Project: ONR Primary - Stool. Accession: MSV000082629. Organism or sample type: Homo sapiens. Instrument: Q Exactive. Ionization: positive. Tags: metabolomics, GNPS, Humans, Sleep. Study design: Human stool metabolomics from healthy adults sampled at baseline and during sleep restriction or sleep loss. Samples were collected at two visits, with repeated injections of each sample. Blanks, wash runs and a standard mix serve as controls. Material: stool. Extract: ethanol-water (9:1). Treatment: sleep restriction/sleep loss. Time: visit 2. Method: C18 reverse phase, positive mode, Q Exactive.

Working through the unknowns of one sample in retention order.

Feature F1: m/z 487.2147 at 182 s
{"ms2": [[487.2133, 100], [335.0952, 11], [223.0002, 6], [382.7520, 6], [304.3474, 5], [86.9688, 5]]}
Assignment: Composition C21H36NaO11+; not identified further. A better scan would help confirm this. (p = 0.92).
Annotated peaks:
- 86.9688 NaO4+
- 335.0952 C11H20NaO10+
- 487.2133 C21H36NaO11+ (precursor)
Ranked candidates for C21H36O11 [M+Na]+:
- Linalool 3,6-oxide primeveroside, C=CC1(C)CCC(C(C)(C)OC2OC(COC3OCC(O)C(O)C3O)C(O)C(O)C2O)O1 18%
- CC1(C)C2CC(OC3OC(COC4OCC(O)(CO)C4O)C(O)C(O)C3O)C1(C)CC2O 5%
- CC1(C)C2CC(OC3OC(CO)C(O)C(O)C3OC3OCC(O)(CO)C3O)C1(C)CC2O 5%
- CC1(C)C2CC(OC3OC(CO)C(OC4OCC(O)(CO)C4O)C(O)C3O)C1(C)CC2O 5%
- CC1(C)C2CC(O)C1(C)C(OC1OC(COC3OCC(O)(CO)C3O)C(O)C(O)C1O)C2 3%
- none of these 64%

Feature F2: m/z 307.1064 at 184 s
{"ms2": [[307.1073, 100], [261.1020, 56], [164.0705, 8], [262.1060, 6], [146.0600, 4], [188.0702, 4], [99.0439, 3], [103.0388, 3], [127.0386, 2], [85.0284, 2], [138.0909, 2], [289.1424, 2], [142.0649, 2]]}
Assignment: Likely formula C18H14N2O3 ([M+H]+, ion C18H15N2O3+). (p = 0.83).
Annotated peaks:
- 85.0284 C4H5O2+
- 99.0439 C5H7O2+
- 103.0388 C4H7O3+
- 127.0386 C6H7O3+
- 146.0600 C9H8NO+
- 164.0705 C9H10NO2+
- 188.0702 C11H10NO2+
- 261.1020 C17H13N2O+ (CH2O2 lost)
- 307.1073 C18H15N2O3+ (precursor)

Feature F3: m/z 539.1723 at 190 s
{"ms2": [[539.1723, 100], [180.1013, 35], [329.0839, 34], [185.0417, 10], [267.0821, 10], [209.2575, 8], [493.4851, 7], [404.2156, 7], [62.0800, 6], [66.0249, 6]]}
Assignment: Best ion formula, uncertain: C23H32NaO13+.
